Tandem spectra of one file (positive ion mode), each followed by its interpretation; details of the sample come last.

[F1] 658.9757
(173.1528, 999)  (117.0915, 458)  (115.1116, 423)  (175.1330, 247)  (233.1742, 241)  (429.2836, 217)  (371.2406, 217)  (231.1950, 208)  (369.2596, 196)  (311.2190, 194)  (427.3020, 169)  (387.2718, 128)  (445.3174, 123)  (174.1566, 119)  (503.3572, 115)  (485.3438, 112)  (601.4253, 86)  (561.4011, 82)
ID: By mass alone: 117.0915 C6H13O2+. Formula: undetermined. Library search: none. It comes off at 8.8 min.

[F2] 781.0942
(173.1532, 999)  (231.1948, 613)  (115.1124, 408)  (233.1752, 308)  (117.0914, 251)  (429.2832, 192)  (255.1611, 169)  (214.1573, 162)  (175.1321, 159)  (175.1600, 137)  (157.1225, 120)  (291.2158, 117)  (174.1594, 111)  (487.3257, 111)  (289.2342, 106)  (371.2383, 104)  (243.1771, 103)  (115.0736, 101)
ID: By mass alone: 117.0914 C6H13O2+, 115.1124 C7H15O+. Formula: undetermined. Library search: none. It comes off at 9.4 min.

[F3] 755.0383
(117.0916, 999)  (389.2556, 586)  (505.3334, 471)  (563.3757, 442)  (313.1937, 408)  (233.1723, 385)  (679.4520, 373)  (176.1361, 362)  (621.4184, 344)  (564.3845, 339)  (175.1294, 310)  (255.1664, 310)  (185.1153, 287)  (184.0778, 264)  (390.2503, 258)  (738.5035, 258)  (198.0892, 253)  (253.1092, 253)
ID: By mass alone: 117.0916 C6H13O2+. Formula: undetermined. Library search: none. It comes off at 8.2 min.

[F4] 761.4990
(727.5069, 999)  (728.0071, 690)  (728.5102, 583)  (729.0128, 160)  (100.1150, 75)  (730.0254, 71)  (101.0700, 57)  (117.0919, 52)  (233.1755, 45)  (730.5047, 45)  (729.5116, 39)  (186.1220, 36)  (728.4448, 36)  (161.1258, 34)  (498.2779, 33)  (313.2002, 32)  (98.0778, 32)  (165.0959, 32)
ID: By mass alone: 117.0919 C6H13O2+, 101.0700 C4H9N2O+. Formula: undetermined. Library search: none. It comes off at 9.2 min.

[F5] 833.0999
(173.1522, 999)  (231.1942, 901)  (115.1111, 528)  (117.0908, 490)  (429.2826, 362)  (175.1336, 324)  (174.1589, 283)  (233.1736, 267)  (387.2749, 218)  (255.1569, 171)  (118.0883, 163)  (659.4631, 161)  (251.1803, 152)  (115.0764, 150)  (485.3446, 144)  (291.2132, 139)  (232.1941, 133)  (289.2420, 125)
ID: By mass alone: 115.0764 C6H11O2+. Formula: undetermined. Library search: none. It comes off at 9.8 min.

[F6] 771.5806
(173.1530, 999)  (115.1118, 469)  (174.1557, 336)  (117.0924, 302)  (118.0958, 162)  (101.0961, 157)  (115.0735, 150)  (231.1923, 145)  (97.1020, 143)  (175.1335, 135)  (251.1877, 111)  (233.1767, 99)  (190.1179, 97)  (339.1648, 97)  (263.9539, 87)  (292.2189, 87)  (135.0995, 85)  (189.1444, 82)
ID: Best ion formula, uncertain: C40H83O13+. Estimated probability 0.60. It comes off at 7.2 min.
Candidates for C40H82O13 [M+H]+, with the chance of each: CCCCOCC(C)OCC(C)OCC(C)OCC(C)OCC(C)OCC(C)OCC(C)OCC(C)OCC(C)OCC(C)OCC(C)OCC(C)O 0.30; CCCCOC(C)COC(C)COC(C)COC(C)COC(C)COC(C)COC(C)COC(C)COC(C)COC(C)COC(C)COC(C)CO 0.11; CCCCOCCCOCCCOCCCOCCCOCCCOCCCOCCCOCCCOCCCOCCCOCCCOCCCO 0.05; other 0.54
Peak assignments: 339.1648 C14H27O9+; 115.1118 C7H15O+; 101.0961 C6H13O+; 97.1020 C7H13+

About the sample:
Organism: Homo sapiens
Acquired on: maXis
Treatment: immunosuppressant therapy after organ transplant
Material: axilla skin swab
Extract: methanol 100%
Side: Right
Method: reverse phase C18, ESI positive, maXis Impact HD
Time: clinic visit
Clinical group: transplant recipients, chronic illness
Study: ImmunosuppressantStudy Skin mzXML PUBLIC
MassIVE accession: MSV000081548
